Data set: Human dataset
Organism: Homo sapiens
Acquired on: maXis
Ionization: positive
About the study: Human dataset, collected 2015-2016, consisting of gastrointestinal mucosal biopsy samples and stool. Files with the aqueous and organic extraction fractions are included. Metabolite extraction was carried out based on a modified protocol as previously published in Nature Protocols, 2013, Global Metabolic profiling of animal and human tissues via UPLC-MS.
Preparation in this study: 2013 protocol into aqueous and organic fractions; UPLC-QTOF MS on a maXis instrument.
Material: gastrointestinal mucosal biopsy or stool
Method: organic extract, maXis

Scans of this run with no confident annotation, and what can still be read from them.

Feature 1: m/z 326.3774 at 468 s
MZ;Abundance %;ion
97.0683;0.77;
111.9061;0.77;
135.9793;0.92;
144.9923;0.89;
147.0388;1.11;
147.1208;1.30;
149.1415;1.03;
152.9764;1.05;
153.0010;0.80;
165.8718;0.98;
184.2054;5.04;C12H26N+
185.1908;0.95;
186.2214;26.95;C12H28N+
187.2232;4.55;
188.2261;0.80;
194.2043;0.84;
210.9177;0.84;
215.8947;0.84;
230.8055;0.90;
232.8598;0.98;
238.9174;0.83;
240.1049;0.90;
261.0693;0.80;
298.3383;0.81;
302.1131;0.80;
316.2149;0.78;
323.8566;0.98;
326.3773;100.00;precursor
Annotation?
[M]+ of C22H48N; a weak lead is Didecyl-dimethylammonium, CCCCCCCCCC[N+](C)(C)CCCCCCCCCC or something close to it. Class: Organonitrogen compounds.
Chance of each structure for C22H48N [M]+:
Didecyl-dimethylammonium, CCCCCCCCCC[N+](C)(C)CCCCCCCCCC: 0.58
decyl-dimethyl-(8-methylnonyl)azanium, CCCCCCCCCC[N+](C)(C)CCCCCCCC(C)C: 0.03
not listed: 0.39

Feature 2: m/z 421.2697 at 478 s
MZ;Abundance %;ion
77.0151;8.47;
88.0632;8.03;
95.0821;8.03;
96.0935;9.05;
98.9841;26.71;H4O4P+
109.0979;10.51;
121.0986;8.47;
123.0416;8.61;
129.0177;9.64;
137.1315;12.12;C10H17+
139.0006;8.32;
141.9378;8.76;
155.0097;100.00;C3H8O5P+
157.0167;8.17;
159.0868;9.05;
167.1056;8.61;C10H15O2+
169.0512;8.03;
173.0146;9.92;
181.0071;8.03;
184.0716;17.96;
191.0731;9.34;
250.1693;8.61;
277.1335;9.20;
319.1947;8.61;
331.2133;14.89;
339.2234;14.31;
365.1911;13.13;
375.9580;8.61;
Best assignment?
Best ion formula, uncertain: C21H42O6P+. A better scan would help confirm this.
Chance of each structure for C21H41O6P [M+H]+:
CCCCCCCC=CCCCCCCCCC1OCC(COP(=O)(O)O)O1: 0.10
CCCCCCCCC=CCCCCCCCC1OCC(COP(=O)(O)O)O1: 0.07
CPA(18:0/0:0), CCCCCCCCCCCCCCCCCC(=O)OCC1COP(=O)(O)O1: 0.05
not listed: 0.78

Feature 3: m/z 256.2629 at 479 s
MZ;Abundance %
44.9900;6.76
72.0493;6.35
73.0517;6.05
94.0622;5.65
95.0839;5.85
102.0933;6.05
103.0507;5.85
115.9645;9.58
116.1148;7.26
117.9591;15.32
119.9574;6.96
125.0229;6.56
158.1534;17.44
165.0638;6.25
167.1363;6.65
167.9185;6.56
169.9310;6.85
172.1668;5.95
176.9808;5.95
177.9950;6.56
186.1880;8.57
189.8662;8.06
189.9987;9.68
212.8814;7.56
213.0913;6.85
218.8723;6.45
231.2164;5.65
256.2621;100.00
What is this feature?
Best ion formula, uncertain: C16H34NO+. A better scan would help confirm this.

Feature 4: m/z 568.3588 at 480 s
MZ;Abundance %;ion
98.9846;23.03;H4O4P+
109.1002;6.48;C8H13+
121.1111;5.73;
139.0773;6.29;
155.0099;29.22;C3H8O5P+
170.1980;5.73;
173.0199;17.30;C3H10O6P+
174.0288;7.59;
177.1183;7.95;
239.1387;6.01;C10H24O4P+
242.0369;7.31;
260.0522;5.83;
270.1819;7.03;
310.0874;5.92;
327.2135;5.83;C18H31O5+
341.1743;14.06;C14H30O7P+
349.1765;5.73;C16H30O6P+
350.3451;8.61;
383.3525;100.00;C24H47O3+
384.3524;31.35;
385.3506;6.75;
391.0843;5.83;
396.3453;13.78;C24H46NO3+
397.3491;13.32;
417.8205;6.75;
457.2944;5.92;
463.3254;9.62;
533.0259;7.12;
Identity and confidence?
A weak lead: LPS 21:0, C27H54NO9P, [M+H]+.

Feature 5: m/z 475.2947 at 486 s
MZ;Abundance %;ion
72.9192;2.04;
95.0848;2.10;
102.0542;2.01;
112.9958;2.37;
134.9788;3.54;
169.0223;4.26;
175.0132;2.37;
210.9609;2.04;
229.1926;3.18;
251.0461;100.00;
252.0486;11.31;
307.1094;92.19;C16H20O4P+
308.1120;15.27;
309.1169;4.77;
313.2747;3.42;
314.2724;2.13;
363.1715;88.96;C20H28O4P+
363.2311;2.97;
364.1749;19.76;
365.1764;2.97;
366.1709;2.22;
367.3181;2.64;
419.2311;9.30;C24H36O4P+
420.2396;2.61;
Best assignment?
[M+H]+ of C28H43O4P; best candidate, uncertain: bis(2,4-ditert-butylphenyl) hydrogen phosphate, CC(C)(C)c1ccc(OP(=O)(O)Oc2ccc(C(C)(C)C)cc2C(C)(C)C)c(C(C)(C)C)c1. Class: Organic phosphoric acids and derivatives.
Chance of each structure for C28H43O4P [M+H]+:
bis(2,4-ditert-butylphenyl) hydrogen phosphate, CC(C)(C)c1ccc(OP(=O)(O)Oc2ccc(C(C)(C)C)cc2C(C)(C)C)c(C(C)(C)C)c1: 0.56
not listed: 0.44

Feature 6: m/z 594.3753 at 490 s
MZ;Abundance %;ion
56.9608;10.95;
97.0624;10.13;
98.9835;12.42;H4O4P+
106.0571;12.90;
107.0519;11.11;
109.0993;11.44;C8H13+
111.1168;9.97;C8H15+
119.0844;15.69;C9H11+
135.1161;16.83;C10H15+
153.1141;10.62;
155.0094;23.36;C3H8O5P+
184.0751;33.50;C12H10NO+
188.9494;13.07;
221.2253;11.44;C16H29+
229.0753;10.78;
275.1250;10.46;
301.1913;11.60;
317.3175;13.07;C23H41+
335.3322;10.62;C23H43O+
394.3379;10.46;
409.3668;100.00;C26H49O3+
410.3706;26.32;
422.3564;17.65;
423.3554;16.02;C23H52O4P+
435.7315;10.46;
453.3835;10.13;
454.7516;10.13;
504.3403;11.93;C26H51NO6P+
What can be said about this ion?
Probably PS O-23:1, C29H56NO9P, as [M+H]+. A better scan would help confirm this.

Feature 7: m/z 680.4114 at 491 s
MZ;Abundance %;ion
107.0889;3.96;
109.0996;8.82;C8H13+
110.1029;3.74;
111.0770;3.47;
111.1158;6.41;C8H15+
124.9975;6.63;
155.1038;8.61;
164.0082;6.57;
173.1091;4.60;
184.0728;100.00;C5H15NO4P+
185.0757;15.28;
186.0759;7.80;
196.1342;4.01;C11H18NO2+
198.1549;3.96;
229.1400;7.27;
233.0304;4.06;
242.1501;6.36;C9H25NO4P+
267.2701;5.13;
298.1666;3.79;
323.2308;3.63;
350.1019;4.12;
388.7331;5.02;
495.4018;43.14;C30H55O5+
496.3301;3.58;
496.4063;9.46;
497.4086;4.38;
622.0254;5.72;
678.4686;7.64;
Best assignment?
A weak lead: PS 27:1;O, C33H62NO11P, [M+H]+.

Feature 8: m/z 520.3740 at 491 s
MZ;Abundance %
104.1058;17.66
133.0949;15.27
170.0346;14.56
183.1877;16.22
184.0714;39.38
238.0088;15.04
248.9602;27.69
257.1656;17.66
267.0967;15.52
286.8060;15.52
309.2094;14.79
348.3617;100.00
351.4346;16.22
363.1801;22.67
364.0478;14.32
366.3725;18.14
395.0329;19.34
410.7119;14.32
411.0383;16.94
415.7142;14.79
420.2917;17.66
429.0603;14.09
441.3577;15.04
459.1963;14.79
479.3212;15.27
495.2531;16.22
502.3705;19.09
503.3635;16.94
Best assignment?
Best ion formula, uncertain: C27H55NO6P+. A better scan would help confirm this.

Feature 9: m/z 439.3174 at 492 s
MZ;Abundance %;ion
111.0790;9.77;C7H11O+
112.9993;100.00;CH6O4P+
113.8956;9.92;
114.0038;15.43;
124.9983;10.08;C2H6O4P+
144.9898;9.29;CH6O6P+
154.9866;9.92;
169.0262;31.35;
171.0001;11.02;
174.9871;16.22;
179.1051;11.18;C11H15O2+
190.9162;10.71;
211.0272;8.98;
213.9101;9.77;
217.1142;9.61;
243.0614;10.24;
249.9427;9.77;
259.0688;10.39;
264.2746;9.29;
269.1830;9.29;
284.2933;9.61;
328.3249;8.98;
332.1542;9.61;
342.2502;9.45;
350.9167;8.98;
381.2368;10.55;C18H38O6P+
411.3122;10.24;
434.2554;11.34;
Identity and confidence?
Best ion formula, uncertain: C22H48O6P+. A better scan would help confirm this.
Chance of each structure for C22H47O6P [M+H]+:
mLPA(O-18:0), CCCCCCCCCCCCCCCCCCOCC(O)COP(=O)(O)OC: 0.13
CCCCCCCCCCCCCCCCOCC(COCC)OP(=O)(O)OC: 0.08
not listed: 0.79

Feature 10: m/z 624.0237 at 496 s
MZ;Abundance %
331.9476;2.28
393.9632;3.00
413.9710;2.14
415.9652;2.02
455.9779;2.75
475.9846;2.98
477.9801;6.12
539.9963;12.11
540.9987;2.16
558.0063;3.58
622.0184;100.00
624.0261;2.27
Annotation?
Likely inorganic or metal-containing ion. A better scan would help confirm this.

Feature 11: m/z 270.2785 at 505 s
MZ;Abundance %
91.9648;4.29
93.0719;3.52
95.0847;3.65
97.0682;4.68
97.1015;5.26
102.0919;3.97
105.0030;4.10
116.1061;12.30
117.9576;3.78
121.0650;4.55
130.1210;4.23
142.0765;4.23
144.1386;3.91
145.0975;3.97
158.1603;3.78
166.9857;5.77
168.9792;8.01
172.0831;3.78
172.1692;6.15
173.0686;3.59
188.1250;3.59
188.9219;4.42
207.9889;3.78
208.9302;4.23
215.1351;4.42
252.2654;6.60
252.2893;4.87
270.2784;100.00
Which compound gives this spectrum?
Best ion formula, uncertain: C17H36NO+.

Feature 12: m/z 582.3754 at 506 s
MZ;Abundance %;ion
95.0841;2.78;
98.9827;7.19;H4O4P+
106.0485;2.51;
109.1005;2.74;
155.0097;22.94;C3H8O5P+
156.0132;2.47;
173.0211;9.08;
186.0145;3.11;
260.0532;2.99;
323.3306;2.26;
341.3367;2.44;
397.3668;100.00;C25H49O3+
398.3694;36.33;
399.3744;6.05;
410.3624;15.50;C25H48NO3+
411.3646;5.15;
477.3299;6.35;C25H50O6P+
Identity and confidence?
A weak lead: LPS 22:0, C28H56NO9P, [M+H]+.

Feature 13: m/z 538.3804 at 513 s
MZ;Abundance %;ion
98.9803;4.97;
131.1084;3.75;
135.1148;4.49;C10H15+
136.0568;3.96;
155.0075;10.51;
179.1781;3.49;
216.0767;6.39;C9H15NO3P+
230.0882;3.38;
266.0623;3.43;
323.3187;5.02;
342.1553;3.43;
343.1966;3.54;
352.6510;3.54;
354.2055;3.54;
359.3417;3.43;
360.2013;3.59;
366.3694;21.77;C24H48NO+
367.3704;3.43;
380.2988;3.49;
384.3331;3.43;
396.9121;3.64;
397.3632;100.00;C25H49O3+
398.3649;20.02;
398.4223;3.59;
399.3739;7.24;
426.3966;3.43;
431.0969;3.91;
477.3267;4.70;
What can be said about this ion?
A weak lead: LPE 22:0, C27H56NO7P, [M+H]+. A better scan would help confirm this.

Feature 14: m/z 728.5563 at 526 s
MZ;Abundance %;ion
63.0332;9.95;
91.0560;12.37;
95.0909;9.66;
109.1012;11.31;C8H13+
121.0957;9.66;
151.1528;12.52;
184.0723;100.00;C5H15NO4P+
185.0803;16.14;C9H13O4+
264.2817;9.80;
275.2010;13.72;C18H27O2+
276.2076;10.56;
278.8269;11.31;
281.1652;9.80;
294.3128;21.57;C20H40N+
306.2758;16.14;C20H36NO+
307.2924;19.31;
337.2727;68.31;C21H37O3+
337.3259;17.49;
338.2748;14.17;
339.2906;45.70;
340.2839;11.16;C20H38NO3+
363.2881;11.01;C23H39O3+
367.3169;9.80;C23H43O3+
392.2876;23.38;C20H43NO4P+
510.2550;11.01;
587.5419;11.77;C39H71O3+
591.5186;11.16;
728.5593;12.98;precursor
What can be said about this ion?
Best ion formula, uncertain: C41H79NO7P+. Class: Glycerophospholipids.

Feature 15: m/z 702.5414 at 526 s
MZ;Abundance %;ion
123.1162;9.11;C9H15+
135.0883;10.67;
139.1091;9.81;
149.1347;8.96;
184.0744;100.00;C12H10NO+
185.0759;12.51;
197.1573;10.24;
221.2343;11.95;
253.1491;9.53;
266.2794;11.52;
279.2724;23.90;
296.1348;9.95;
309.3130;9.95;C21H41O+
311.3137;9.25;
313.2746;22.47;
337.2697;10.96;C21H37O3+
339.2888;57.76;C21H39O3+
340.2882;25.76;
364.2613;38.55;
365.2625;10.10;
379.2797;9.11;C23H39O4+
392.8829;10.38;
501.1096;9.25;
519.4152;10.10;C29H60O5P+
523.9507;9.81;
563.5430;10.96;C37H71O3+
564.4012;9.11;C29H59NO7P+
564.5414;11.24;
What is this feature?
Best ion formula, uncertain: C39H77NO7P+. Class: Glycerophospholipids.

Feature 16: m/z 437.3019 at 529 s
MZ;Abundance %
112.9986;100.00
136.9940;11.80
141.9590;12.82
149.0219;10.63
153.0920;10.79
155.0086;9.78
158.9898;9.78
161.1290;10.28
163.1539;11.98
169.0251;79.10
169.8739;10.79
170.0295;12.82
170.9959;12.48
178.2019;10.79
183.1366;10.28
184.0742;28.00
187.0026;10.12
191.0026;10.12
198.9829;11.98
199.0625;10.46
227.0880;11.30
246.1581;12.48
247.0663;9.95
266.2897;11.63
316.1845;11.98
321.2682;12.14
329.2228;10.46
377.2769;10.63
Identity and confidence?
Mass differences fit C2H4O2 to 377.2769. By mass alone: 163.1539 C6H19N4O+, 153.0920 C9H13O2+.

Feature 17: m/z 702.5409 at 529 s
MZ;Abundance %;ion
95.0848;11.19;C7H11+
97.0683;11.47;
106.0526;9.91;
133.0857;10.20;
135.1183;12.46;
138.0574;9.91;
149.1287;9.63;
184.0725;100.00;C5H15NO4P+
185.0782;15.01;
186.0778;14.59;
207.9518;10.20;
227.0370;10.63;
233.2276;9.63;C17H29+
265.2514;14.31;C18H33O+
279.2669;26.49;C19H35O+
284.3035;11.05;
308.2929;12.46;C20H38NO+
311.2610;14.87;
313.2704;14.59;C19H37O3+
314.2737;9.91;
337.2766;18.84;
339.2875;41.80;C21H39O3+
340.2970;33.57;C24H38N+
341.2875;10.34;
364.2564;13.04;C18H39NO4P+
369.2136;19.82;
420.1761;13.32;
548.4080;10.34;C29H59NO6P+
Which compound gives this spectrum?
Best ion formula, uncertain: C39H77NO7P+. Class: Glycerophospholipids.

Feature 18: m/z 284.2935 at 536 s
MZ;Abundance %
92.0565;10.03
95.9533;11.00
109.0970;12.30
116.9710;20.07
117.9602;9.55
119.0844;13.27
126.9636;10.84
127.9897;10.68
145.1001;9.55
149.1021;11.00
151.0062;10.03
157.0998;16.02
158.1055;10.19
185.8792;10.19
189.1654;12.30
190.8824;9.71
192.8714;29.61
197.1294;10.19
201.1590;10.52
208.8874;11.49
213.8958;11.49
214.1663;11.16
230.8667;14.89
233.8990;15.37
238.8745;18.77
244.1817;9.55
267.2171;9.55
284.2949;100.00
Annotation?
Best ion formula, uncertain: C18H38NO+. A better scan would help confirm this. Much of the strong signal is not assigned to this ion.

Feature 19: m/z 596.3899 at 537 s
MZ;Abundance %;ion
98.9807;7.39;
99.0004;5.23;
102.0944;5.32;
121.8362;6.89;
151.1478;5.07;C11H19+
155.0120;15.87;
173.0199;29.91;C3H10O6P+
183.9122;6.40;
184.0705;14.78;
185.0515;5.73;
205.0525;5.15;
257.2390;5.73;
260.0519;7.97;
278.9995;5.07;
285.9146;5.32;
361.2769;6.73;
411.3818;100.00;C26H51O3+
412.3837;28.25;
413.3931;5.98;
424.3790;11.46;C26H50NO3+
425.3784;7.64;
438.1082;6.31;
464.3820;5.23;C25H55NO4P+
467.2005;5.23;
474.6500;5.15;
478.3382;5.40;
491.3512;8.64;
593.3521;7.06;
What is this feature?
Probably LPS 23:0, C29H58NO9P, as [M+H]+.
